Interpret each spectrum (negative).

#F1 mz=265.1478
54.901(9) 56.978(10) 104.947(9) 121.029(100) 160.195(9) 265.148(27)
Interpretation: Unknown. The spectrum may be mixed. Eluted at 24.0 min. Collision energy 30.

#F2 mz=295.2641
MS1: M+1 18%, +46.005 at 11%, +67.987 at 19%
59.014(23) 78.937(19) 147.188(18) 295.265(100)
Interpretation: Best ion formula, uncertain: C19H35O2-. Eluted at 24.0 min. Collision energy 30.

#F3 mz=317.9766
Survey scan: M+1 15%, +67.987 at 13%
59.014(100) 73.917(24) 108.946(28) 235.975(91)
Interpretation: Likely inorganic or metal-containing ion. Confidence 0.65. Eluted at 24.0 min. Collision energy 30.

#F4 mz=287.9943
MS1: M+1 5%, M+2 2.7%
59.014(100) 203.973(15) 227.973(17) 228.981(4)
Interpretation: Tentative formulas, best first: C8H8N3O5P2-, score 0.55. The first would be C8H9N3O5P2 as [M-H]-. If C8H8N3O5P2-: assigned ions: 227.973 C6H4N3O3P2-, 203.973 C4H4N3O3P2-, 59.014 C2H3O2-. Mass differences fit C2H4O2 to 227.973. Eluted at 24.0 min. Collision energy 30.

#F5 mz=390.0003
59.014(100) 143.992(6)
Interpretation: Likely salt cluster ion: C8H12NO11Na4-. Confidence 0.97. The spectrum may be mixed. Eluted at 24.0 min. Collision energy 30.

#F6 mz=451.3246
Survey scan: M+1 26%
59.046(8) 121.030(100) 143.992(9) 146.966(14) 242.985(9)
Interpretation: Tentative formulas, best first: C27H47O3S-, score 0.14. Eluted at 24.0 min. Collision energy 30.

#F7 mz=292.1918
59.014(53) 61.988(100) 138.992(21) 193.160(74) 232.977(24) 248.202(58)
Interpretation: Best ion formula, uncertain: C17H26NO3-. This ion alone may not settle the call. Confidence 0.71. The spectrum may be mixed. Eluted at 24.0 min. Collision energy 30.
Peak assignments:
59.014: C2H3O2-
193.160: C13H21O- loss of C4H5NO2
248.202: C16H26NO- loss of CO2

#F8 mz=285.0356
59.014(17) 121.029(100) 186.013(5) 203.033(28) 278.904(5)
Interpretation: Tentative formulas, best first: C10H9N2O8-, score 0.11. The spectrum may be mixed. Eluted at 24.0 min. Collision energy 30.

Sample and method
Species: Caenorhabditis elegans
Instrument: Thermo Orbitrap ID-X Tribrid
Preparation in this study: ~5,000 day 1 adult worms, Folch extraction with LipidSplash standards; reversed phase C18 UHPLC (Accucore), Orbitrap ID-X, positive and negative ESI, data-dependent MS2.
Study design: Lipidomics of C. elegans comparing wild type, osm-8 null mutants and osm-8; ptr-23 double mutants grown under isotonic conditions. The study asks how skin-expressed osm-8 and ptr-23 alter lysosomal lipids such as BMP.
Genotype: wild type
Material: whole worms (day 1 adults)
Time: day 1 adult
Method: negative mode lipidomics, C18
Medium: NGM plates with OP50, 51 mM NaCl
Project: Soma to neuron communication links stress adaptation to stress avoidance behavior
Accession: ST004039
